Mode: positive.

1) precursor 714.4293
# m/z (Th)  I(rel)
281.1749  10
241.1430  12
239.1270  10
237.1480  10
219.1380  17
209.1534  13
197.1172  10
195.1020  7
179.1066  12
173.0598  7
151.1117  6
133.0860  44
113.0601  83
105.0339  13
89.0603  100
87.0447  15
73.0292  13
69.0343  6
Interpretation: Low-mass fragments fit 113.0601 C6H9O2+, 89.0603 C4H9O2+, 87.0447 C4H7O2+, 73.0292 C3H5O2+, 69.0343 C4H5O+. Often a marker: 89.0603 (polyethylene glycol unit); isomers are possible. Eluted at 608 s.

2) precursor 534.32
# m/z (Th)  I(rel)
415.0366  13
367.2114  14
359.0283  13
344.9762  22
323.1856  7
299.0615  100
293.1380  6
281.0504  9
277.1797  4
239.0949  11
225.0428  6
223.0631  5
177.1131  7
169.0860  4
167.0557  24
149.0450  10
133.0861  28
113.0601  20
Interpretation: Low-mass fragments fit 149.0450 C5H9O5+, 113.0601 C6H9O2+. Eluted at 608 s.

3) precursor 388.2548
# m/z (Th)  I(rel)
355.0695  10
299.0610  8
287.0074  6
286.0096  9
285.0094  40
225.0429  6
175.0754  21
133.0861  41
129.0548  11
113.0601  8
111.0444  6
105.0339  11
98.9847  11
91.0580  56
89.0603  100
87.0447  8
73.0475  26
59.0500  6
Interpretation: Low-mass fragments fit 129.0548 C6H9O3+, 113.0601 C6H9O2+, 111.0444 C6H7O2+, 89.0603 C4H9O2+, 87.0447 C4H7O2+, 59.0500 C3H7O+. Often a marker: 89.0603 (polyethylene glycol unit); isomers are possible. Eluted at 609 s.

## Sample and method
Species: Theonella swinhoei
Acquired on: Q Exactive
Material: whole sponge
Strain: yellow chemotype
Dataset: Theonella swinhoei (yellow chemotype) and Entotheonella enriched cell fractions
